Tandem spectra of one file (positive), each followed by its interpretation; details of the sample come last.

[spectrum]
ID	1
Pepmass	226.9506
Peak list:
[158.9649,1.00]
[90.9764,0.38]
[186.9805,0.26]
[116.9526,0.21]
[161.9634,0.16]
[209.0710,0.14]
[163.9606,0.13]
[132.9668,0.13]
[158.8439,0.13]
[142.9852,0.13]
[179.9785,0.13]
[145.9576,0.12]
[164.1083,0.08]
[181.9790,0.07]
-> Likely inorganic or metal-containing ion. A better scan would help confirm this. (p = 0.78). Observed at 572 s.

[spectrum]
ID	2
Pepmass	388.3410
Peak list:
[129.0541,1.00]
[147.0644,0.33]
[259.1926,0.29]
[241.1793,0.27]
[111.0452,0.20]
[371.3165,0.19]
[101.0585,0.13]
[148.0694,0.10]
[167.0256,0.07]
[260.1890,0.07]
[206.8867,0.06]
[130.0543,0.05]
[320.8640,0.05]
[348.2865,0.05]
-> [M+NH4]+ of C22H42O4, probably Di(2-ethylhexyl) adipate, CCCCC(CC)COC(=O)CCCCC(=O)OCC(CC)CCCC. A better scan would help confirm this. (p = 0.87). Observed at 520 s.
Peak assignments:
- 101.0585 C5H9O2+
- 111.0452 C6H7O2+
- 129.0541 C6H9O3+
- 147.0644 C6H11O4+
- 371.3165 C22H43O4+ (loss of NH3)
Ranked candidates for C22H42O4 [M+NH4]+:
- Di(2-ethylhexyl) adipate, CCCCC(CC)COC(=O)CCCCC(=O)OCC(CC)CCCC (0.87)
- other (0.13)

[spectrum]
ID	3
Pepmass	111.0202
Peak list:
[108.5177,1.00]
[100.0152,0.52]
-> Tentative composition C2H8O3P+. A better scan would help confirm this. Some main peaks are unassigned, so the spectrum may be mixed. Observed at 581 s.

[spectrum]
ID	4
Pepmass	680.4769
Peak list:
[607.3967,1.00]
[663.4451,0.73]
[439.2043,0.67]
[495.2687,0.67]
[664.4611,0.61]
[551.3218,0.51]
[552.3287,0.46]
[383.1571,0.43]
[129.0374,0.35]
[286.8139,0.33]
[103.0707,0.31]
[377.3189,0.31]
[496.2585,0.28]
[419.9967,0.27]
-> Tentative composition C42H67NO4P+. A better scan would help confirm this. Observed at 541 s.

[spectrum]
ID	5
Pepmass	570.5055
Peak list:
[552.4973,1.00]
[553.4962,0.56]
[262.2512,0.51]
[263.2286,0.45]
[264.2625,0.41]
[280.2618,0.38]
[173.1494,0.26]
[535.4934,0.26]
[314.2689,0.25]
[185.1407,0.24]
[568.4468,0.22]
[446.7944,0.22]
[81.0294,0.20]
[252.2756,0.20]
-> Tentative composition C34H68NO5+. A better scan would help confirm this. Some main peaks are unassigned, so the spectrum may be mixed. Observed at 539 s.

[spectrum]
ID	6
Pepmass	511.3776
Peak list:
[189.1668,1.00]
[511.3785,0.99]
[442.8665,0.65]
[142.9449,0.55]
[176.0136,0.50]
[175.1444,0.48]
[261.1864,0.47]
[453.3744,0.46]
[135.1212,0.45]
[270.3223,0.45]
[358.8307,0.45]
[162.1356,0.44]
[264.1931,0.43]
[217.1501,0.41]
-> Tentative composition C33H51O4+. A better scan would help confirm this. Some main peaks are unassigned, so the spectrum may be mixed. Observed at 499 s.

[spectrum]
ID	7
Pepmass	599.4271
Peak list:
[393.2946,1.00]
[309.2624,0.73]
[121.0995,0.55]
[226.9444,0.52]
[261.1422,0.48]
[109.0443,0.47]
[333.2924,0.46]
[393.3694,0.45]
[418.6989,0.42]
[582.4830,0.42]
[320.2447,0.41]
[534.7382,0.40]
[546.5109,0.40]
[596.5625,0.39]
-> Tentative composition C35H60NaO6+. This ion alone may not settle the call. Some main peaks are unassigned, so the spectrum may be mixed. Observed at 521 s.

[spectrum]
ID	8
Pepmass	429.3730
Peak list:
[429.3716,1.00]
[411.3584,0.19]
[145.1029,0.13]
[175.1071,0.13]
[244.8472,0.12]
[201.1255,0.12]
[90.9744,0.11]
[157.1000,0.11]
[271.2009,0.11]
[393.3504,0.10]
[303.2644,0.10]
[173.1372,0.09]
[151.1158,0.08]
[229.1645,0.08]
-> Tentative composition C29H49O2+. Observed at 534 s.

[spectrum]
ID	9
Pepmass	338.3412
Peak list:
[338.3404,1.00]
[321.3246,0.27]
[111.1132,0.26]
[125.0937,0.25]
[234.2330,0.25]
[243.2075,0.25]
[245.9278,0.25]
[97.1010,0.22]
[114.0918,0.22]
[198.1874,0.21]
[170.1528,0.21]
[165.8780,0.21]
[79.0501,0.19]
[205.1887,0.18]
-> The ion is C22H44NO+. A better scan would help confirm this. Some main peaks are unassigned, so the spectrum may be mixed. Observed at 522 s.

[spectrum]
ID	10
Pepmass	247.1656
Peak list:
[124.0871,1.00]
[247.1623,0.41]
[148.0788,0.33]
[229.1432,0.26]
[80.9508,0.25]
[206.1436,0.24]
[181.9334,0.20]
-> Tentative composition C12H19N6+. A better scan would help confirm this. Observed at 573 s.

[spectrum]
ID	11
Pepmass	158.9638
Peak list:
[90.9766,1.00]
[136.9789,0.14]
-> Likely salt cluster ion: C2H2O4Na3+. A better scan would help confirm this. (p = 0.95). Observed at 584 s.

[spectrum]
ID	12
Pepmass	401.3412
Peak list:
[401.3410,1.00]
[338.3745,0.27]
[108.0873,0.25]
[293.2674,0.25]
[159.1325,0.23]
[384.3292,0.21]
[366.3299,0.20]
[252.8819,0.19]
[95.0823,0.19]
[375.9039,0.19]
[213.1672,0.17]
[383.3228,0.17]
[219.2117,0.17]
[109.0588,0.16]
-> Tentative composition C27H45O2+. Some main peaks are unassigned, so the spectrum may be mixed. Observed at 506 s.

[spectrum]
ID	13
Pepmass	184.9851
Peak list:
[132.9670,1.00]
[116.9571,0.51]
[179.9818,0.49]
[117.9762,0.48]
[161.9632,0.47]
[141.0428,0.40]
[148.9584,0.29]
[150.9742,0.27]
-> Likely inorganic or metal-containing ion. A better scan would help confirm this. (p = 0.77). Observed at 508 s.

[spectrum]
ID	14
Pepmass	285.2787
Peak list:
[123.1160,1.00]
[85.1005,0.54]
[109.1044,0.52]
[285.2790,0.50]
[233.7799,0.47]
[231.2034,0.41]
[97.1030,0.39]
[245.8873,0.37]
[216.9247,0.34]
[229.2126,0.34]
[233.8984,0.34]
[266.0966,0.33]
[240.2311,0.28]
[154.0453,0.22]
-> Tentative composition C18H37O2+. Some main peaks are unassigned, so the spectrum may be mixed. Observed at 509 s.

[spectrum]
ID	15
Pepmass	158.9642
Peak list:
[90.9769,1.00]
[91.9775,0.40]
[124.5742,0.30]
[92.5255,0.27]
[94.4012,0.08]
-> Likely salt cluster ion: C2H2O4Na3+. A better scan would help confirm this. (p = 0.94). Observed at 574 s.

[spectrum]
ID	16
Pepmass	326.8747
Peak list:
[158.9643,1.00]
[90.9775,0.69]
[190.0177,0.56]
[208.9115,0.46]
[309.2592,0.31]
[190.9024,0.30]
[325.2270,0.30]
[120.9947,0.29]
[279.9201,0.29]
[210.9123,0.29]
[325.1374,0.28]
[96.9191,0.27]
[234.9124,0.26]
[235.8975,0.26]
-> Likely inorganic or metal-containing ion. A better scan would help confirm this. (p = 0.77). Observed at 574 s.

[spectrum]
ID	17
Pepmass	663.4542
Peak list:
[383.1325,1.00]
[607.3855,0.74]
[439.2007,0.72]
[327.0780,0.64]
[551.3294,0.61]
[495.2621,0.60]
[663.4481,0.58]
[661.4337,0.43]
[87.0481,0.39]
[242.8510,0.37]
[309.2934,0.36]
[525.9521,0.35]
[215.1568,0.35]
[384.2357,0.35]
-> Tentative composition C42H64O4P+. Some main peaks are unassigned, so the spectrum may be mixed. Observed at 545 s.

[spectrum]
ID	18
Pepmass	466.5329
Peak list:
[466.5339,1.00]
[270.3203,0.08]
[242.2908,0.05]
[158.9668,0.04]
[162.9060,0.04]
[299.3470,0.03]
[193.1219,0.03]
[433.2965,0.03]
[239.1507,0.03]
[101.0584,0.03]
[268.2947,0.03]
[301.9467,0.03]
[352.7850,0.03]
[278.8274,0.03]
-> Tentative composition C32H68N+. A better scan would help confirm this. Observed at 545 s.

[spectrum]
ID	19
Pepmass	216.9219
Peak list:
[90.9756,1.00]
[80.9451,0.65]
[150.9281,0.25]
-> Likely salt cluster ion: C2O2ClF3Na3+. A better scan would help confirm this. (p = 0.95). Observed at 585 s.

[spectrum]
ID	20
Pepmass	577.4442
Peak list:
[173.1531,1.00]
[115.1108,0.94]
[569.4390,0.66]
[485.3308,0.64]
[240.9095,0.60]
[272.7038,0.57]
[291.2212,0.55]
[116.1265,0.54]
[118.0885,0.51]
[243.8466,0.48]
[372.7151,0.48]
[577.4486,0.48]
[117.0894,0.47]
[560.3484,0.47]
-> Tentative composition C35H61O6+. A better scan would help confirm this. Some main peaks are unassigned, so the spectrum may be mixed. Observed at 535 s.

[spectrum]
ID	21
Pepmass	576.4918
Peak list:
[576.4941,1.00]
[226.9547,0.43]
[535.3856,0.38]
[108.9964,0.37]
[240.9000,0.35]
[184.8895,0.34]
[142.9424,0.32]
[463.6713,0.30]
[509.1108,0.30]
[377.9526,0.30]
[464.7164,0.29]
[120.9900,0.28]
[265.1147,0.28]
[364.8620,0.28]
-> Tentative composition C34H67NNaO4+. This ion alone may not settle the call. Some main peaks are unassigned, so the spectrum may be mixed. Observed at 561 s.

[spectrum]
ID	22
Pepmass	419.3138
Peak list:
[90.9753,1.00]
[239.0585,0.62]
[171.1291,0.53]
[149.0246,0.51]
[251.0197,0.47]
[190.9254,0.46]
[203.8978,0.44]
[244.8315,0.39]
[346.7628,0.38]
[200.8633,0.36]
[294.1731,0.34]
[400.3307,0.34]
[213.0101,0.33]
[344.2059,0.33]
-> Tentative composition C26H43O4+. A better scan would help confirm this. Some main peaks are unassigned, so the spectrum may be mixed. Observed at 552 s.

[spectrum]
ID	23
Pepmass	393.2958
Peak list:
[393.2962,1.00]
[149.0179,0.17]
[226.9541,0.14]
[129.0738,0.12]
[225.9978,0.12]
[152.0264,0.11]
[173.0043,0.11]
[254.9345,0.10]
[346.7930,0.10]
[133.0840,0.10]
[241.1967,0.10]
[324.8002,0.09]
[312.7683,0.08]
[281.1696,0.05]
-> Tentative composition C22H42NaO4+. This ion alone may not settle the call. Observed at 519 s.

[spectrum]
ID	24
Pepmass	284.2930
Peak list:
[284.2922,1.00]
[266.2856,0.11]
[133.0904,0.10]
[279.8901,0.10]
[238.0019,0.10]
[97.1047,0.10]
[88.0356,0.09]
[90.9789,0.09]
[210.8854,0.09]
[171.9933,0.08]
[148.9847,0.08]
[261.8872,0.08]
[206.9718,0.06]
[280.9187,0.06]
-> Tentative composition C18H38NO+. A better scan would help confirm this. Observed at 524 s.

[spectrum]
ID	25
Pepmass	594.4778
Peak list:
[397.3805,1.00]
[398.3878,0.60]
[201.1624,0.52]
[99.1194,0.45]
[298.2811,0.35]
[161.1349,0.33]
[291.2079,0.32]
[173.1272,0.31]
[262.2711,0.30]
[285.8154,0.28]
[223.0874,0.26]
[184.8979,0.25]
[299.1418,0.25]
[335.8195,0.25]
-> Tentative composition C35H64NO6+. A better scan would help confirm this. Some main peaks are unassigned, so the spectrum may be mixed. Observed at 519 s.

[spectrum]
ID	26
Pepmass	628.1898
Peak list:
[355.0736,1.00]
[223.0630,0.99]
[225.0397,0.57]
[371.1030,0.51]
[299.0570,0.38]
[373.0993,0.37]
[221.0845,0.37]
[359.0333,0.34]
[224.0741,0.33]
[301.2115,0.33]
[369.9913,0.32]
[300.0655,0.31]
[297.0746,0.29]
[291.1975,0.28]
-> Tentative composition C27H34NO16+. (p = 0.60). Observed at 509 s.
Peak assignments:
- 225.0397 C10H9O6+
- 297.0746 C17H13O5+
- 300.0655 C19H10NO3+
- 355.0736 C8H19O15+
- 369.9913 C9H8NO15+
- 373.0993 C12H21O13+

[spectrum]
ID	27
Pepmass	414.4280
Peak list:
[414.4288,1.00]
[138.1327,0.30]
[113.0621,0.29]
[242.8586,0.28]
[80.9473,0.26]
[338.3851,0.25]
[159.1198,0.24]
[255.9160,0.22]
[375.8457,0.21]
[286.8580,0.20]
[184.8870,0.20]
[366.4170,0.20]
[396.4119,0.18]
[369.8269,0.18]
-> Tentative composition C26H56NO2+. A better scan would help confirm this. Some main peaks are unassigned, so the spectrum may be mixed. Observed at 534 s.

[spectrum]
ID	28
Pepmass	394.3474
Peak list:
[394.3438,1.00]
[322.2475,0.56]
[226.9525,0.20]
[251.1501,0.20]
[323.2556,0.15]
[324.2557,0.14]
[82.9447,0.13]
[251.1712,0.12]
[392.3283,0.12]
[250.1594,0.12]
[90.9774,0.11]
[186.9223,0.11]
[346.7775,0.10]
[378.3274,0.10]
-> The ion is C28H44N+. A better scan would help confirm this. Some main peaks are unassigned, so the spectrum may be mixed. Observed at 563 s.

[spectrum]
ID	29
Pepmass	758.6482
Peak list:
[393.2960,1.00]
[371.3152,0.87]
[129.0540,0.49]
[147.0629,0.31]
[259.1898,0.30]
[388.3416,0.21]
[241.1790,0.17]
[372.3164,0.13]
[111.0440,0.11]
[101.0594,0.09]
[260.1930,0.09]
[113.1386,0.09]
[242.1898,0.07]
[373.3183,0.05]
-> [2M+NH4]+ of C22H42O4, probably Di(2-ethylhexyl) adipate, CCCCC(CC)COC(=O)CCCCC(=O)OCC(CC)CCCC. This ion alone may not settle the call. (p = 0.80). Observed at 523 s.
Peak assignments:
- 101.0594 C5H9O2+
- 111.0440 C6H7O2+
- 129.0540 C6H9O3+
- 241.1790 C14H25O3+ (piece *C(=O)CCCCC(=O)OCC(CC)CCCC)
- 242.1898 C17H24N+
- 259.1898 C14H27O4+ (piece *OC(=O)CCCCC(=O)OCC(CC)CCCC)
- 371.3152 C22H43O4+
- 388.3416 C22H46NO4+
- 393.2960 C24H41O4+

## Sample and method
Source: Homo sapiens
Instrument: maXis
Treatment: personal products before study
Material: skin swab, Foot
Clinical group: healthy
Method: C18 positive ESI, maXis Q-TOF
Time: week 0.5
Title: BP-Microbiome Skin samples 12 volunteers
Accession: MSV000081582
